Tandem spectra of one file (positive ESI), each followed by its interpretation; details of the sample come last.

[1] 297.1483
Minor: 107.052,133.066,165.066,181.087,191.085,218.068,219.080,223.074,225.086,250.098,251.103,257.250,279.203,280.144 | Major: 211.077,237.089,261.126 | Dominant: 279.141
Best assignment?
C19H21O3+; most likely C19H20O3 as [M+H]+. No structure assigned. Retention time: 175 s.

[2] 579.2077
Minor: 155.069 [C8H11O3+],167.070 [C9H11O3+],173.062,181.049 [C9H9O4+],218.058,234.085,249.105,265.103 [C21H13+],295.119 [C15H19O6+],309.165 [C24H21+],323.147 [C17H23O6+],337.103,338.105,387.143 [C21H23O7+],418.158 | Major: 579.206 [C28H35O13+ precursor] | Dominant: 233.079 [C13H13O4+],417.155 [C22H25O8+]
Annotation?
Best ion formula, uncertain: C28H35O13+. Estimated probability 0.53. Retention time: 176 s.
Chance of each structure for C28H34O13 [M+H]+: COc1cc(C2OCC3C(c4cc(OC)c5c(c4)OCO5)OCC23)cc(OC2OC(CO)C(O)C(O)C2O)c1OC, p=0.15 | 8-Hydroxypinoresinol-acetat, COc1cc(C2OCC3(OC(C)=O)C(c4ccc(OC5OC(CO)C(O)C(O)C5O)c(OC)c4)OCC23)ccc1O, p=0.03 | COc1cc(C2OCC3C(c4ccc5c(c4)OCO5)OCC23)c(OC2OC(CO)C(O)C(O)C2O)c(OC)c1OC, p=0.03 | none of these, p=0.79

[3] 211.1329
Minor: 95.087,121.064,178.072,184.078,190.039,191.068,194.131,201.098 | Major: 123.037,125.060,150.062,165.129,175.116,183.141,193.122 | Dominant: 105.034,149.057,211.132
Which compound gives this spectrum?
The ion is C12H19O3+. Some main peaks are unassigned, so the spectrum may be mixed. Retention time: 176 s.

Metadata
Organism: Homo sapiens
MS platform: maXis (Bruker Daltonics maXis series)
Preparation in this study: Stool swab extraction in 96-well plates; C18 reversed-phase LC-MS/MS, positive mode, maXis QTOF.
Material: human stool
Study: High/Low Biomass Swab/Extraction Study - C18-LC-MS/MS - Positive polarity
Keywords: HighBiomass, LowBiomass
